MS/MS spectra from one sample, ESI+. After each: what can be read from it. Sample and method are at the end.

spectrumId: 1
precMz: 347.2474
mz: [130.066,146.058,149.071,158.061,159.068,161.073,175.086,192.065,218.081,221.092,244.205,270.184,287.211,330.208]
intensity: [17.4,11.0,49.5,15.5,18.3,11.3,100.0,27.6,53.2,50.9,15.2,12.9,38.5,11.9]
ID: Likely calcium adduct ion: CaC15H37N3O3+. Confidence 0.61. Eluted at 3.8 min.

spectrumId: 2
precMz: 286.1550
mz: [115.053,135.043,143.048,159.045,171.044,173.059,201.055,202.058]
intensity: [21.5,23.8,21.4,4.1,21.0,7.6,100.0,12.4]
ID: Ion formula probably C16H20N3O2+. Confidence 0.65. Eluted at 4.1 min.
Assigned peaks: 115.053 = C9H7+ | 135.043 = C8H7O2+ | 143.048 = C10H7O+ | 159.045 = C10H7O2+ | 171.044 = C11H7O2+ | 173.059 = C11H9O2+

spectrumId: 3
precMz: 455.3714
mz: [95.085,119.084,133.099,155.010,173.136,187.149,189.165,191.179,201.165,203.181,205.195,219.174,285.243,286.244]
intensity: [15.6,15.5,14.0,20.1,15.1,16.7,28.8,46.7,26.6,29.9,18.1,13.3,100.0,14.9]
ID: Ion formula probably C27H51O5+. Eluted at 4.5 min.
Assigned peaks: 95.085 = C7H11+ | 119.084 = C9H11+ | 187.149 = C14H19+ | 189.165 = C14H21+ | 191.179 = C14H23+ | 201.165 = C15H21+ | 203.181 = C15H23+ | 205.195 = C15H25+ | 219.174 = C15H23O+ | 285.243 = C17H33O3+

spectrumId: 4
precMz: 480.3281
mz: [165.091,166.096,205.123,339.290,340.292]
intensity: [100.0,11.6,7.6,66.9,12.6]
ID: Ion formula probably C27H46NO6+. This spectrum alone may not be enough to confirm it. Confidence 0.56. Eluted at 5.7 min.
Assigned peaks: 165.091 = C10H13O2+ | 205.123 = C13H17O2+ | 339.290 = C21H39O3+

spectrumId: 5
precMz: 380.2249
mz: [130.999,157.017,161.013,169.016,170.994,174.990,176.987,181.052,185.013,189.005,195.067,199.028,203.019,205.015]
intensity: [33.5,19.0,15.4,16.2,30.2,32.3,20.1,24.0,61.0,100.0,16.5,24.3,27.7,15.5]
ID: Reads as metal adduct ion. Confidence 0.65. Eluted at 10.2 min.

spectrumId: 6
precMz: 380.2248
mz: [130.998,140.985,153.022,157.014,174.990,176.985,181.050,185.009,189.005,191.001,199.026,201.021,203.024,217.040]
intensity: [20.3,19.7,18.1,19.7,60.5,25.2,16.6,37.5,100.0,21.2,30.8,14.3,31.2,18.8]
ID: Reads as metal adduct ion. Confidence 0.65. Eluted at 10.4 min.

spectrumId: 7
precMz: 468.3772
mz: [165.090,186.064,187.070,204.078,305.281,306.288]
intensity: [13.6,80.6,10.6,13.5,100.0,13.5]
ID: Ion formula probably C29H51NNaO2+. Another ion of the same compound would help confirm this. Confidence 0.69. Eluted at 11.2 min.

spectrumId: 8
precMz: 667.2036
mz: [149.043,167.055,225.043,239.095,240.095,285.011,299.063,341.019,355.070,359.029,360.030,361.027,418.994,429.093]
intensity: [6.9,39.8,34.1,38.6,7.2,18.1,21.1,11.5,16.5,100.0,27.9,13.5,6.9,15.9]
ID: Reads as siloxane background ion. Confidence 0.95. Eluted at 12.6 min.

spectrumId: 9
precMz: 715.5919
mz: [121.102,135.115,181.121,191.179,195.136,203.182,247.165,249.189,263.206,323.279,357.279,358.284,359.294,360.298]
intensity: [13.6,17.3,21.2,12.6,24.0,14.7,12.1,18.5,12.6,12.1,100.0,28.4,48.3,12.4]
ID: Ion formula probably C44H79N2O5+. Confidence 0.52. Eluted at 13.3 min.
Assigned peaks: 121.102 = C9H13+ | 135.115 = C10H15+ | 181.121 = C11H17O2+ | 191.179 = C14H23+ | 195.136 = C12H19O2+ | 203.182 = C15H23+ | 247.165 = C11H23N2O4+

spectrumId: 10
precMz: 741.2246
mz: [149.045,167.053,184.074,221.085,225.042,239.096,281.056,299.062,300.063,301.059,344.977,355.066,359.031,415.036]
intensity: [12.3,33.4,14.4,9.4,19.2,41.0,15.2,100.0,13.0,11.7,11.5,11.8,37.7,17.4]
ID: Reads as siloxane background ion. Confidence 0.95. Eluted at 13.5 min.

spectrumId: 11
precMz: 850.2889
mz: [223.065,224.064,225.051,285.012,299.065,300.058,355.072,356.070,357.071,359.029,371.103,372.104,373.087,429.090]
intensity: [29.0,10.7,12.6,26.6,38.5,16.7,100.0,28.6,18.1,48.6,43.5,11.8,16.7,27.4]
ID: Reads as siloxane background ion. Confidence 0.95. Eluted at 14.3 min.

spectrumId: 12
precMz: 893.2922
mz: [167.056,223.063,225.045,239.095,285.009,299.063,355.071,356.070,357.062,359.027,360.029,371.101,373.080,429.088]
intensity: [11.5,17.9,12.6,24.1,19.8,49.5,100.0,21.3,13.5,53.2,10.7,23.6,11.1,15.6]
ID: Reads as siloxane background ion. Confidence 0.95. Eluted at 14.3 min.

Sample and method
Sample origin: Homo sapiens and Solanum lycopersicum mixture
Instrument: maXis
Study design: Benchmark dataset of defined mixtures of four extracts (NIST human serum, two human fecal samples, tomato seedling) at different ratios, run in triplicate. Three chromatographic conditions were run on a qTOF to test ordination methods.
Serum percent: 0
Extract: 70/30 methanol/water, SPE Oasis HLB
Material: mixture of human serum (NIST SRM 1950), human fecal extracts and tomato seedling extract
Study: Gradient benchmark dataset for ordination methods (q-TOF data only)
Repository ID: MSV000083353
